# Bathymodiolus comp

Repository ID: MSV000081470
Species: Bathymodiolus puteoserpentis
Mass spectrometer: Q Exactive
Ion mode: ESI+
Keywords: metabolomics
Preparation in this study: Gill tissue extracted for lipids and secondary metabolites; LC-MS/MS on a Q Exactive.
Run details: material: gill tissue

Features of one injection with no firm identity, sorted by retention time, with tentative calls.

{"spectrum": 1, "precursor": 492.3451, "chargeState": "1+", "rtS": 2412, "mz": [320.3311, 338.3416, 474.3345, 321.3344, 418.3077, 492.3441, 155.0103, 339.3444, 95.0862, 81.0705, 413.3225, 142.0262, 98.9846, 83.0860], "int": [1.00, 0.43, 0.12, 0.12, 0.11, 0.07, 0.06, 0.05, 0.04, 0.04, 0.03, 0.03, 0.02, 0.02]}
Composition C25H51NO6P+; not identified further.

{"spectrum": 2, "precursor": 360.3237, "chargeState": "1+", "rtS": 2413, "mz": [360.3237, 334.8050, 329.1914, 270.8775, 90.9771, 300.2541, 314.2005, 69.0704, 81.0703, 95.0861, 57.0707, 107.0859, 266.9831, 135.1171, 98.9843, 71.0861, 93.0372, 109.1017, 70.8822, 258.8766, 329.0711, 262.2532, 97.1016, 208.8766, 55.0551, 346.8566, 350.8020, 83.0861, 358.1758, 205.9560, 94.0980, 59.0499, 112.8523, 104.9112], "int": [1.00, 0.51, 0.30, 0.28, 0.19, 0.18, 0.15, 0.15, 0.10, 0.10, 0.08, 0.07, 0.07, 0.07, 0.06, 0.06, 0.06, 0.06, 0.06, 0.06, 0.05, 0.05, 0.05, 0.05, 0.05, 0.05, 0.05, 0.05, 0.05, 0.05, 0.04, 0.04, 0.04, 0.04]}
Composition C22H43NNaO+; not identified further. Another ion of the same compound would help confirm this.

{"spectrum": 3, "precursor": 657.4796, "chargeState": "1+", "rtS": 2413, "mz": [373.2085, 59.0500, 371.1930, 391.2188, 117.0913, 374.2111, 583.0569, 375.2032, 268.2638, 347.2253, 101.0603, 349.2421, 97.1018, 83.0861, 389.2043, 514.4972, 367.2524, 372.1972, 307.2628, 69.0706, 369.1763, 89.0604, 291.2690, 57.0342, 565.0475, 262.2532, 584.0553, 364.8608, 517.0530, 95.0861, 273.2572, 57.0708], "int": [1.00, 0.35, 0.34, 0.13, 0.08, 0.07, 0.07, 0.07, 0.07, 0.06, 0.06, 0.06, 0.06, 0.06, 0.06, 0.05, 0.05, 0.05, 0.05, 0.05, 0.05, 0.04, 0.04, 0.03, 0.03, 0.02, 0.02, 0.02, 0.02, 0.02, 0.02, 0.02], "ann": ["C15H33O10+", "C3H7O+", "C15H31O10+", "", "C6H13O2+", "", "", "", "", "", "C5H9O2+", "", "C7H13+", "C6H11+", "", "", "", "", "", "C5H9+", "", "C4H9O2+ (*COC(C)CO)", "C20H35O+", "", "", "", "", "", "", "", "", ""]}
Likely PPG (11), CC(O)COC(C)COC(C)COC(C)COC(C)COC(C)COC(C)COC(C)COC(C)COC(C)COC(C)CO (C33H68O12, [M+H]+). A better scan would help confirm this.
Chance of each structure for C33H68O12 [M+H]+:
PPG (11), CC(O)COC(C)COC(C)COC(C)COC(C)COC(C)COC(C)COC(C)COC(C)COC(C)COC(C)CO: 0.78
not listed: 0.22

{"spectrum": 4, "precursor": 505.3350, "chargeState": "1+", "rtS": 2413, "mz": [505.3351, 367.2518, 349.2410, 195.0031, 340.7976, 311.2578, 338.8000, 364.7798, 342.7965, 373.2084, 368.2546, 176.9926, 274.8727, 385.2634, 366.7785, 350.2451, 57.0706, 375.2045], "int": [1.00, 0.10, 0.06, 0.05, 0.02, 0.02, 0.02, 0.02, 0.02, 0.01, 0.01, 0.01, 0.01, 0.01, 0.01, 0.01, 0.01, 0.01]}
Composition C24H50NaO9+; not identified further. Another ion of the same compound would help confirm this.

{"spectrum": 5, "precursor": 514.3271, "chargeState": "1+", "rtS": 2413, "mz": [471.2849, 176.9924, 453.2737, 472.2887, 59.0500, 391.3183, 195.0029, 120.9664, 145.9978, 90.9770, 471.1444], "int": [1.00, 0.51, 0.11, 0.11, 0.08, 0.07, 0.07, 0.06, 0.05, 0.02, 0.02], "ann": ["C23H45NaO6P+ (C2H5N lost)", "C3H7NaO5P+", "", "", "C3H7O+", "C23H44NaO3+", "C3H9NaO6P+", "", "C2H6NNaO3P+", "", ""]}
Probably LPE O-20:2, C25H50NO6P, as [M+Na]+.

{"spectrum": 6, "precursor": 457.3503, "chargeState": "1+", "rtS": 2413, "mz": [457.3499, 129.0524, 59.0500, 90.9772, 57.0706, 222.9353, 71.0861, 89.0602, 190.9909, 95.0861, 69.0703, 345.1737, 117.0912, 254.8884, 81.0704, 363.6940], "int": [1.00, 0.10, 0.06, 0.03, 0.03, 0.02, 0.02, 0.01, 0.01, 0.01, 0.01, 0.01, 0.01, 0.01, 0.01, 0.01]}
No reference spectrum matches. No confident formula. Low-mass fragments fit 117.0912 C6H13O2+, 95.0861 C7H11+, 89.0602 C4H9O2+, 81.0704 C6H9+, 71.0861 C5H11+, 69.0703 C5H9+.

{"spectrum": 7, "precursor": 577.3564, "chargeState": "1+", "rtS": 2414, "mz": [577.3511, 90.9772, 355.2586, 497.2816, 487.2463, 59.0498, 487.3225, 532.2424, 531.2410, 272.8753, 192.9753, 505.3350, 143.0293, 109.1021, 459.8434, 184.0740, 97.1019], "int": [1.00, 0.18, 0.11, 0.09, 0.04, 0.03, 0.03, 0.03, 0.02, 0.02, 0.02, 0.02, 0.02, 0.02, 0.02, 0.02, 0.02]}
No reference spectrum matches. No confident formula. Low-mass fragments fit 97.1019 C7H13+, 59.0498 C3H7O+.

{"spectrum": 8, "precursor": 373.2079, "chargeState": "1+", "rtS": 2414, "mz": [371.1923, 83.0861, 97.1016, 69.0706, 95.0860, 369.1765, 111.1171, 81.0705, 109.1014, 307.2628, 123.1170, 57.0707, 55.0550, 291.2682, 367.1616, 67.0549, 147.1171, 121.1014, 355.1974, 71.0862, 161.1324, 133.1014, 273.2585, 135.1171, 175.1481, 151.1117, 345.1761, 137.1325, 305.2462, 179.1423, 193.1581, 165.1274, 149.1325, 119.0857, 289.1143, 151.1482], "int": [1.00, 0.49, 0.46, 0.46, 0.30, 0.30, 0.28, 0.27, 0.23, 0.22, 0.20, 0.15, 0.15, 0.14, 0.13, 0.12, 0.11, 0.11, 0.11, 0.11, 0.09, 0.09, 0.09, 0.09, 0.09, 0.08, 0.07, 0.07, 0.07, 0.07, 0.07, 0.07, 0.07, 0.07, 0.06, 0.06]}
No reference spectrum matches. Candidate ion formulas, none certain: C25H26FN2+ 0.77; C15H33O10+ 0.23. The first would be C25H25FN2 as [M+H]+. Under C25H26FN2+: main product ions: 345.1761 C23H22FN2+, 289.1143 C19H14FN2+, 175.1481 C13H19+, 161.1324 C12H17+, 151.1482 C11H19+, 149.1325 C11H17+, 147.1171 C11H15+, 137.1325 C10H17+, 135.1171 C10H15+, 133.1014 C10H13+, 123.1170 C9H15+, 121.1014 C9H13+, 119.0857 C9H11+, 111.1171 C8H15+, 109.1014 C8H13+, 97.1016 C7H13+, 95.0860 C7H11+, 83.0861 C6H11+, 81.0705 C6H9+, 71.0862 C5H11+, 69.0706 C5H9+, 67.0549 C5H7+, 57.0707 C4H9+, 55.0550 C4H7+.

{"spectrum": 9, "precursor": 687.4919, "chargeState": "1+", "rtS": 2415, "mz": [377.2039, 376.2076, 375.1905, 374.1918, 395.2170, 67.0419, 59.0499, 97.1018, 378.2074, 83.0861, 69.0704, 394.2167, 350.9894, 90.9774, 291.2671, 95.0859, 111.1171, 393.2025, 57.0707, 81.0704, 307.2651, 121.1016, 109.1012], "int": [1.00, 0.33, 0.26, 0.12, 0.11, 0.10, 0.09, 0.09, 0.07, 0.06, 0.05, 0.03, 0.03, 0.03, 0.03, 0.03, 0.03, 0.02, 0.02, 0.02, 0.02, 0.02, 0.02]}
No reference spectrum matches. No confident formula. Low-mass fragments fit 97.1018 C7H13+, 83.0861 C6H11+.

{"spectrum": 10, "precursor": 541.3948, "chargeState": "1+", "rtS": 2415, "mz": [59.0499, 101.0601, 117.0912, 373.2076, 89.0603, 57.0344, 375.2052, 371.1938, 71.0861, 90.9771, 83.0860, 115.0754, 349.1730, 85.1019, 57.0706, 274.9530, 69.0706, 133.0859, 377.2021, 364.7797, 383.2262, 366.7775], "int": [1.00, 0.25, 0.19, 0.11, 0.10, 0.09, 0.07, 0.07, 0.07, 0.06, 0.04, 0.04, 0.03, 0.03, 0.03, 0.03, 0.02, 0.02, 0.02, 0.02, 0.02, 0.02], "ann": ["C3H7O+", "C5H9O2+", "C6H13O2+", "C15H33O10+", "C4H9O2+", "C3H5O+", "", "", "C5H11+", "", "", "", "", "", "", "", "", "", "", "", "", ""]}
[M+H]+ of C27H56O10; best candidate, uncertain: PPG (9), CC(O)COC(C)COC(C)COC(C)COC(C)COC(C)COC(C)COC(C)COC(C)CO. Likely class: Organooxygen compounds.
Chance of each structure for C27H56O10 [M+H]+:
PPG (9), CC(O)COC(C)COC(C)COC(C)COC(C)COC(C)COC(C)COC(C)COC(C)CO: 0.61
not listed: 0.39

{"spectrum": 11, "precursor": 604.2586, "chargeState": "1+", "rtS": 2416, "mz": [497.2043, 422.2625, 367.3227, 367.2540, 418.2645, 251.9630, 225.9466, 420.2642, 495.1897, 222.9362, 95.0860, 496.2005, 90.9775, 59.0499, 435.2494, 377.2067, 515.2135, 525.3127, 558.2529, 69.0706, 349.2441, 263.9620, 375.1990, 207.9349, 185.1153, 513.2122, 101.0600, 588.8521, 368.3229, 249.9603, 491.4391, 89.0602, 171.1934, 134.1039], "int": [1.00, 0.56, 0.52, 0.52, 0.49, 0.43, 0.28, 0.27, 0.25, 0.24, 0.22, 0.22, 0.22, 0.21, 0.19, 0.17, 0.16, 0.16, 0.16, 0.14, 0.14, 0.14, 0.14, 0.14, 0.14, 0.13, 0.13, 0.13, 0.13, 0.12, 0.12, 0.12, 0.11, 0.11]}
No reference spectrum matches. No confident formula. Low-mass fragments fit 101.0600 C5H9O2+, 95.0860 C7H11+, 89.0602 C4H9O2+, 69.0706 C5H9+.

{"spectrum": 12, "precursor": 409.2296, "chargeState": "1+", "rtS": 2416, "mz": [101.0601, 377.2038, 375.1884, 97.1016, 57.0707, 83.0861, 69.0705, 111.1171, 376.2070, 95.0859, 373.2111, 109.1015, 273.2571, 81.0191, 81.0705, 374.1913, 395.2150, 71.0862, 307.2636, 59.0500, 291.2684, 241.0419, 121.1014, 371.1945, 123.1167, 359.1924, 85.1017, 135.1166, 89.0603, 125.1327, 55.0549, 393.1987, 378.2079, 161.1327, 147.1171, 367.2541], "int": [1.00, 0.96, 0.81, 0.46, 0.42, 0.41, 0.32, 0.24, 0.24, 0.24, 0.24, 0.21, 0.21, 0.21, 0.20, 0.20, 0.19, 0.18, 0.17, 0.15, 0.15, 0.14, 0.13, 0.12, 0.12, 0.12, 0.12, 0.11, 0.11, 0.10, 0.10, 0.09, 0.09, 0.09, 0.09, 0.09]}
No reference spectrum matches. No confident formula. Precursor loses CH4O to 377.2038. Low-mass fragments fit 161.1327 C12H17+, 147.1171 C11H15+, 125.1327 C9H17+, 123.1167 C9H15+, 121.1014 C9H13+, 111.1171 C8H15+, 109.1015 C8H13+, 101.0601 C5H9O2+, 97.1016 C7H13+, 95.0859 C7H11+, 89.0603 C4H9O2+, 85.1017 C6H13+, 83.0861 C6H11+, 81.0705 C6H9+, 71.0862 C5H11+, 69.0705 C5H9+, 55.0549 C4H7+.

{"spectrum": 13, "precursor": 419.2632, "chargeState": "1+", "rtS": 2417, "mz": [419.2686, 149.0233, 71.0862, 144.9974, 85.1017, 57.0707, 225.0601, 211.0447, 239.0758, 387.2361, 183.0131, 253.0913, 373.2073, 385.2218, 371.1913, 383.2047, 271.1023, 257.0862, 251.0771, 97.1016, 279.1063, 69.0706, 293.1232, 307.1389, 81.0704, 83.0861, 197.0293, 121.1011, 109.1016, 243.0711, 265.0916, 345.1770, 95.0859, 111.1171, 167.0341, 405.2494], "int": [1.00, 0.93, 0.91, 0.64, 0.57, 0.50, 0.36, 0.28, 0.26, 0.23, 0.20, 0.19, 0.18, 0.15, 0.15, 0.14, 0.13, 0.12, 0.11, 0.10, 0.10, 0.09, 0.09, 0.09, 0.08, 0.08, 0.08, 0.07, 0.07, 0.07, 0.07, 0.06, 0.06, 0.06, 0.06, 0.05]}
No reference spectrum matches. No confident formula. Low-mass fragments fit 149.0233 C8H5O3+, 121.1011 C9H13+, 111.1171 C8H15+, 109.1016 C8H13+, 97.1016 C7H13+, 95.0859 C7H11+, 85.1017 C6H13+, 83.0861 C6H11+, 81.0704 C6H9+, 71.0862 C5H11+, 69.0706 C5H9+.

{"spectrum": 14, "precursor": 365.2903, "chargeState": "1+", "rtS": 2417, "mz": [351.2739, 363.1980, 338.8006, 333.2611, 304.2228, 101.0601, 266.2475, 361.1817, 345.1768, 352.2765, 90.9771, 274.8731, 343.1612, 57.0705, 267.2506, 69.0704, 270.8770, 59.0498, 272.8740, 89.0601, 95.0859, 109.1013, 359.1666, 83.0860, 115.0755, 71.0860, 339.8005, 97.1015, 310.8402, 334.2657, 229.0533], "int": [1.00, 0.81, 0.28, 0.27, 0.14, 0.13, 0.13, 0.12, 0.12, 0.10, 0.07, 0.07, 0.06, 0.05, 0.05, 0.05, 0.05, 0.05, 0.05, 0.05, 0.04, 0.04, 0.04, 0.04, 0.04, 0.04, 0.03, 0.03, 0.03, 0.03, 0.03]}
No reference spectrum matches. No confident formula. Low-mass fragments fit 101.0601 C5H9O2+, 69.0704 C5H9+, 57.0705 C4H9+.

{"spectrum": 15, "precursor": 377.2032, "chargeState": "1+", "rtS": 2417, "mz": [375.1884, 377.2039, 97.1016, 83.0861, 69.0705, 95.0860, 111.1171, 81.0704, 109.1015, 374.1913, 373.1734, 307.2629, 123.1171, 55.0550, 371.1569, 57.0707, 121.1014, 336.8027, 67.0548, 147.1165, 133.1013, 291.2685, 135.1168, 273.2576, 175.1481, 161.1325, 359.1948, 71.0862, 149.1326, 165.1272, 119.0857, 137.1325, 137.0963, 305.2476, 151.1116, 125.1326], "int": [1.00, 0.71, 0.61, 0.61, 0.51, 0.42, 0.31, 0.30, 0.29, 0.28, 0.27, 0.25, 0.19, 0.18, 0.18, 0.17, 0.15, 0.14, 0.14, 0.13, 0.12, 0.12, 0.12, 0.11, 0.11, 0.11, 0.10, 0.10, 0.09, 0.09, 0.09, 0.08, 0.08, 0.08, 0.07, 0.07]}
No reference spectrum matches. Candidate ion formulas, none certain: C15H29N4O7+ 0.74. The first would be C15H28N4O7 as [M+H]+. Under C15H29N4O7+: peaks explained: 359.1948 C15H27N4O6+, 175.1481 C13H19+, 165.1272 C11H17O+, 161.1325 C12H17+, 151.1116 C10H15O+, 149.1326 C11H17+, 147.1165 C11H15+, 137.1325 C10H17+, 137.0963 C9H13O+, 135.1168 C10H15+, 133.1013 C10H13+, 125.1326 C9H17+, 123.1171 C9H15+, 121.1014 C9H13+, 119.0857 C9H11+, 111.1171 C8H15+, 109.1015 C8H13+, 97.1016 C7H13+, 95.0860 C7H11+, 83.0861 C6H11+, 81.0704 C6H9+, 71.0862 C5H11+, 69.0705 C5H9+, 67.0548 C5H7+, 57.0707 C4H9+, 55.0550 C4H7+. Precursor loses H2O to 359.1948.

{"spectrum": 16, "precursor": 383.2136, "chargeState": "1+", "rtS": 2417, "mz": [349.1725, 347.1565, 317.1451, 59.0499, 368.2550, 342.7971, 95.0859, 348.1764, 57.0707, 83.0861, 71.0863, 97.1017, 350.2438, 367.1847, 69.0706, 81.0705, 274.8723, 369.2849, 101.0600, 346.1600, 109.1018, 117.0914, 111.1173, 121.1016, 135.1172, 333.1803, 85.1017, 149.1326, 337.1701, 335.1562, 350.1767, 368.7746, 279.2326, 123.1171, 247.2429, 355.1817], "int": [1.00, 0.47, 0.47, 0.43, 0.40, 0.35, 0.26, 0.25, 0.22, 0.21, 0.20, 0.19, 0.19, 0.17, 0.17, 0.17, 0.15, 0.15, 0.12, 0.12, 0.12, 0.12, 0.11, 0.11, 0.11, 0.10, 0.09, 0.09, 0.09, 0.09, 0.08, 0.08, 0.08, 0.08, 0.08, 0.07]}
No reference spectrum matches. No confident formula. Low-mass fragments fit 149.1326 C11H17+, 135.1172 C10H15+, 123.1171 C9H15+, 121.1016 C9H13+, 117.0914 C6H13O2+, 111.1173 C8H15+, 109.1018 C8H13+, 101.0600 C5H9O2+, 97.1017 C7H13+, 95.0859 C7H11+, 85.1017 C6H13+, 83.0861 C6H11+, 81.0705 C6H9+, 71.0863 C5H11+, 69.0706 C5H9+.
